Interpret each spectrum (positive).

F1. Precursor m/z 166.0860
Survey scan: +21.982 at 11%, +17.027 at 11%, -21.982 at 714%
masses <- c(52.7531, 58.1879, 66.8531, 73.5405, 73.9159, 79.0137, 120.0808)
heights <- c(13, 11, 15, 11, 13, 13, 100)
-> Ion C9H12NO2+, likely [M+H]+ of C9H11NO2; structure open. Elutes at 6.4 min. CE 50.
Structure candidates for C9H11NO2 [M+H]+, most likely first: 14% Phenylalanine, NC(Cc1ccccc1)C(=O)O; 86% none of these
Assigned peaks: 120.0808 C8H10N+ loss of CH2O2

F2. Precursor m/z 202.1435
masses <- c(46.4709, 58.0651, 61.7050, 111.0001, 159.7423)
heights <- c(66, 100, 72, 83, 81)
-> The ion is C10H20NO3+. This scan alone may not settle the call. Much of the strong signal is not assigned to this ion. The spectrum may be mixed. Elutes at 6.4 min. CE 50.

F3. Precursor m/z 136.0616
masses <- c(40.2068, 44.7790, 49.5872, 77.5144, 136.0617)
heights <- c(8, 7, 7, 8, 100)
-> The ion is C5H6N5+. This scan alone may not settle the call. Elutes at 6.4 min. CE 50.

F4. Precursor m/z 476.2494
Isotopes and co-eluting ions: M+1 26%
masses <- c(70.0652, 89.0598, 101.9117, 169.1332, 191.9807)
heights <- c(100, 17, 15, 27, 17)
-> The ion is C23H34N5O6+. Likely class: Polypeptides. This scan alone may not settle the call. Elutes at 6.4 min. CE 50.
Assigned peaks: 70.0652 C4H8N+; 169.1332 C9H17N2O+

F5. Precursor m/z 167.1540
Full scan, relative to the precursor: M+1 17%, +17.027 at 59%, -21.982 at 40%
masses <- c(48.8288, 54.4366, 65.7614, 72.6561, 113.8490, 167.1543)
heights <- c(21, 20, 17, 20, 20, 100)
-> Ion formula probably C10H19N2+. This scan alone may not settle the call. Elutes at 6.4 min. CE 50.

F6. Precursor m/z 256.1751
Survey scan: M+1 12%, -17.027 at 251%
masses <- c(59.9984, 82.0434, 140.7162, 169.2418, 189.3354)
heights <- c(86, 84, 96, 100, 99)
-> The ion is C10H26NO6+. This ion alone may not settle the call. Much of the strong signal is not assigned to this ion. Elutes at 6.4 min. CE 50.

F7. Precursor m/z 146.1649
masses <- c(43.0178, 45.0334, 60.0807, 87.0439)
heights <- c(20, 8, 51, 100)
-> The ion is C7H20N3+. The spectrum may be mixed. Elutes at 6.4 min. CE 50.

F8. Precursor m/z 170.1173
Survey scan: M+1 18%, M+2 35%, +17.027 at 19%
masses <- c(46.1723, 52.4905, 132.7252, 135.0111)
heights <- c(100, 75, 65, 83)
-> Ion formula probably C9H16NO2+. This scan alone may not settle the call. Much of the strong signal is not assigned to this ion. Elutes at 6.4 min. CE 50.

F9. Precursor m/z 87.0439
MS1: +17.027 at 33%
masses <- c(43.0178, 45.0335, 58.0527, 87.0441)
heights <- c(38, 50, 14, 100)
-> Ion C4H7O2+, likely [M+H]+ of C4H6O2; structure open. Elutes at 6.4 min. CE 50.
Structure candidates for C4H6O2 [M+H]+, most likely first: 12% Methyl acrylate, C=CC(=O)OC; 88% none of these
Assigned peaks: 43.0178 C2H3O+ loss of C2H4O; 45.0335 C2H5O+ loss of C2H2O; 87.0441 C4H7O2+ precursor

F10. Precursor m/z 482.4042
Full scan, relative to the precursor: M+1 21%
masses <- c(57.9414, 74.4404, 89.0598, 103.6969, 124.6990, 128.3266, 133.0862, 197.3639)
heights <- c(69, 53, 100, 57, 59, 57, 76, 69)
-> Ion formula probably C25H56NO7+. This scan alone may not settle the call. Much of the strong signal is not assigned to this ion. Elutes at 6.4 min. CE 50.

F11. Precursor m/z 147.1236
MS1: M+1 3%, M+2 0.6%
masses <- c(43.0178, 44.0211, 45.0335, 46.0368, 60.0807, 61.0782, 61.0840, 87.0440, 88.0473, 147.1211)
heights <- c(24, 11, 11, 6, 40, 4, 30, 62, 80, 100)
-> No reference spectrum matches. No confident formula. Small ions: 60.0807 C3H10N+. Elutes at 6.4 min. CE 50.

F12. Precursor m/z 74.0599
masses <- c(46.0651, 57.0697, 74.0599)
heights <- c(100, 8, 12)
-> Ion C3H8NO+, likely [M+H]+ of C3H7NO; structure open. The spectrum may be mixed. Elutes at 6.5 min. CE 50.
Structure candidates for C3H7NO [M+H]+, most likely first: 49% Dimethylformamide, CN(C)C=O; 11% N-Methylacetamide, CNC(C)=O; 40% none of these
Assigned peaks: 46.0651 C2H8N+ loss of CO; 74.0599 C3H8NO+ precursor

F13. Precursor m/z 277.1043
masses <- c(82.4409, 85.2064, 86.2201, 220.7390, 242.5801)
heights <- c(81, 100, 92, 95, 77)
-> Ion formula probably C10H22KO6+. This ion alone may not settle the call. Much of the strong signal is not assigned to this ion. Elutes at 6.5 min. CE 50.

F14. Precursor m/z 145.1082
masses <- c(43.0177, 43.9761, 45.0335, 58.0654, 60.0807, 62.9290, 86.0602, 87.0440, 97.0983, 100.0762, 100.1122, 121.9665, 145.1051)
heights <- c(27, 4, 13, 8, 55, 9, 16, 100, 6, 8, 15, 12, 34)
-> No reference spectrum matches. No confident formula. Small ions: 100.1122 C6H14N+, 87.0440 C4H7O2+, 86.0602 C4H8NO+, 60.0807 C3H10N+, 58.0654 C3H8N+. The spectrum may be mixed. Elutes at 6.5 min. CE 50.

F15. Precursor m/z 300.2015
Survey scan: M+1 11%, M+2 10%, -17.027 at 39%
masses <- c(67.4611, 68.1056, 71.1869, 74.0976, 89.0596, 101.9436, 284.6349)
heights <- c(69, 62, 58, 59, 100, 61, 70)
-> Ion formula probably C12H30NO7+. This ion alone may not settle the call. Much of the strong signal is not assigned to this ion. Elutes at 6.5 min. CE 50.

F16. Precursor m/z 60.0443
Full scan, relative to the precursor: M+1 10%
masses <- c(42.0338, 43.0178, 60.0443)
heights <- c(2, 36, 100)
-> The ion is C2H6NO+. Likely class: Carboximidic acids and derivatives. Elutes at 6.5 min. CE 50.
Assigned peaks: 42.0338 C2H4N+ loss of H2O; 43.0178 C2H3O+ loss of NH3; 60.0443 C2H6NO+ precursor

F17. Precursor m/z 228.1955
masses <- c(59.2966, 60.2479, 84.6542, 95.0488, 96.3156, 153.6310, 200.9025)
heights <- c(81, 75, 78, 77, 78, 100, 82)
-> The ion is C13H26NO2+. This scan alone may not settle the call. Much of the strong signal is not assigned to this ion. The spectrum may be mixed. Elutes at 6.5 min. CE 50.

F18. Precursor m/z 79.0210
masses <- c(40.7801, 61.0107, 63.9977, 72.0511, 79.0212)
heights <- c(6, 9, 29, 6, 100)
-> [M+H]+ of C2H6OS; a weak lead is Dimethyl sulfoxide, C[S+](C)[O-] or something close to it. Elutes at 6.5 min. CE 50.
Structure candidates for C2H6OS [M+H]+, most likely first: 43% Dimethyl sulfoxide, C[S+](C)[O-]; 8% 2-Mercaptoethanol, OCCS; 5% 1-sulfanylethanol, CC(O)S; 44% none of these
Assigned peaks: 61.0107 C2H5S+ loss of H2O; 79.0212 C2H7OS+ precursor

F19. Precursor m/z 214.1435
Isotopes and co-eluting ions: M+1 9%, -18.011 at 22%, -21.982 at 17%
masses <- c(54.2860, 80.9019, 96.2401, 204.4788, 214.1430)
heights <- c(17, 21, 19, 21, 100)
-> Ion formula probably C11H20NO3+. This scan alone may not settle the call. Elutes at 6.5 min. CE 50.

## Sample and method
Acquired on: Thermo Orbitrap Exploris 240
This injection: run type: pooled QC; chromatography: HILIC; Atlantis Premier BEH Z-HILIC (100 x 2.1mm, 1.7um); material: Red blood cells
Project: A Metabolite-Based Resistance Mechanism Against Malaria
